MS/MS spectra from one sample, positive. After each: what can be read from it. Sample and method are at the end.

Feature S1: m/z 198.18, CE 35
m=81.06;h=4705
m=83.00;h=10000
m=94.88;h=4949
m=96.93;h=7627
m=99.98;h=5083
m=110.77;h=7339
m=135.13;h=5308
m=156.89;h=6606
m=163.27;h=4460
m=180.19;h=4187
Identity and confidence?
Best ion formula, uncertain: C12H24NO+. The call may need more than this one scan. The spectrum may be mixed. RT 44.4 min.

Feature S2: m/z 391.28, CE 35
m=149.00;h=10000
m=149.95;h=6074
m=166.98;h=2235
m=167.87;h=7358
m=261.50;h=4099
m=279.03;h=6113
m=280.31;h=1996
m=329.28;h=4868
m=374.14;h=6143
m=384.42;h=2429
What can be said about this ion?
Best ion formula, uncertain: C24H39O4+. The call may need more than this one scan. RT 43.9 min.

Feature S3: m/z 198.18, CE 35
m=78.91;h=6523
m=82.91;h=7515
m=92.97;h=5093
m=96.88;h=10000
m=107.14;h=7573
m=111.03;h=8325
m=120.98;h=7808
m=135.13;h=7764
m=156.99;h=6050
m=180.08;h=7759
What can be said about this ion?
Best ion formula, uncertain: C12H24NO+. The call may need more than this one scan. The spectrum may be mixed. RT 47.8 min.

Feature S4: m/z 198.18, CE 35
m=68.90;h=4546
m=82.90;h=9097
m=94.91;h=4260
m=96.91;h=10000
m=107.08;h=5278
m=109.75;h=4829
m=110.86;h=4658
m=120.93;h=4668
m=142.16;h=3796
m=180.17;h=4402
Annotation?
Best ion formula, uncertain: C12H24NO+. The call may need more than this one scan. RT 42.0 min.

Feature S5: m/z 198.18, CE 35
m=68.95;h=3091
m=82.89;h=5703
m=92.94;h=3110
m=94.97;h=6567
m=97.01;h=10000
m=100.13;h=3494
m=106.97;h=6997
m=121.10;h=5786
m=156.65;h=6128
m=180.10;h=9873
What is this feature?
Best ion formula, uncertain: C12H24NO+. The call may need more than this one scan. RT 49.5 min.

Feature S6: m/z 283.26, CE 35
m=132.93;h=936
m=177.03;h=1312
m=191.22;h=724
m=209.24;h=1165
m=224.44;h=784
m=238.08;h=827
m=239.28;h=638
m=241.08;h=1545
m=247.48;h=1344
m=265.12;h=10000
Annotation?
Best ion formula, uncertain: C18H35O2+. The call may need more than this one scan. RT 45.2 min.

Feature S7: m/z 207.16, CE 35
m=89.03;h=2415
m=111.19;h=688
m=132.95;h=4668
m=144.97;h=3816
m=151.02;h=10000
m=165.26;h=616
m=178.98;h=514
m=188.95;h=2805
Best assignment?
Best ion formula, uncertain: C10H23O4+. The call may need more than this one scan. RT 45.2 min.

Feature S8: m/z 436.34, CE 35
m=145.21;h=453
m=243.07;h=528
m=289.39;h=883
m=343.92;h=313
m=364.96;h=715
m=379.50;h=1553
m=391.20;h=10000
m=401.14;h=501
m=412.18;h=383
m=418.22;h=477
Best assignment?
Best ion formula, uncertain: C26H46NO4+. The call may need more than this one scan. RT 43.4 min.

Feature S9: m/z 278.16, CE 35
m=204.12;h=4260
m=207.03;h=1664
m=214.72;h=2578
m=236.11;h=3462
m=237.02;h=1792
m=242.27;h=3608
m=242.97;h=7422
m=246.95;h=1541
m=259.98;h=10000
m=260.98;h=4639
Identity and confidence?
Best ion formula, uncertain: C12H24NO6+. The call may need more than this one scan. RT 44.4 min.

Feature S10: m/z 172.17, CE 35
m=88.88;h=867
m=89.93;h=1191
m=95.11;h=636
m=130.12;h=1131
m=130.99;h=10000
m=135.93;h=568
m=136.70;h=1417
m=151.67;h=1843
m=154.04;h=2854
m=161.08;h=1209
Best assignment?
Best ion formula, uncertain: C10H22NO+. The call may need more than this one scan. RT 48.7 min.

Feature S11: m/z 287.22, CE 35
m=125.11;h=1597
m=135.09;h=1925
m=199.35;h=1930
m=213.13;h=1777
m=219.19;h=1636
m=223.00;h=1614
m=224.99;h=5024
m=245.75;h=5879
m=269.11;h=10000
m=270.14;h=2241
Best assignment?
Best ion formula, uncertain: C16H31O4+. The call may need more than this one scan. RT 42.1 min.

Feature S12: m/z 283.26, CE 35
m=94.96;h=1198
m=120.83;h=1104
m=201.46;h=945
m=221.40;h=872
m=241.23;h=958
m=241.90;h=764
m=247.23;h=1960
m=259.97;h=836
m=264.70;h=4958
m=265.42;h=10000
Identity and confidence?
Best ion formula, uncertain: C18H35O2+. The call may need more than this one scan. RT 46.8 min.

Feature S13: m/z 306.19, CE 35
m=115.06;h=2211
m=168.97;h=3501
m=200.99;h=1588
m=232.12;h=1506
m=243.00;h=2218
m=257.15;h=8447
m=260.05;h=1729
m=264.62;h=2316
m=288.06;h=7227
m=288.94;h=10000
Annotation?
Best ion formula, uncertain: C14H28NO6+. The call may need more than this one scan. RT 45.0 min.

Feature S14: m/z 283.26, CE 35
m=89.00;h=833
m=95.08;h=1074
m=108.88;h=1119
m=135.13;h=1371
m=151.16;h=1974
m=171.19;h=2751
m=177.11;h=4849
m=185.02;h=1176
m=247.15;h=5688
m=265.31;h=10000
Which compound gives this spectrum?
Best ion formula, uncertain: C18H35O2+. The call may need more than this one scan. RT 42.1 min.

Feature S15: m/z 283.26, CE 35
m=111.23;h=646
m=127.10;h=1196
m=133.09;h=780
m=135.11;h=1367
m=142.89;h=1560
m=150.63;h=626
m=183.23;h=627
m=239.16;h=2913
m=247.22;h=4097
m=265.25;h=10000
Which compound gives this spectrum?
Best ion formula, uncertain: C18H35O2+. The call may need more than this one scan. RT 46.1 min.

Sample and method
Acquired on: LTQ-FT (Thermo Fisher Scientific)
Sample: a blank or control run
Study: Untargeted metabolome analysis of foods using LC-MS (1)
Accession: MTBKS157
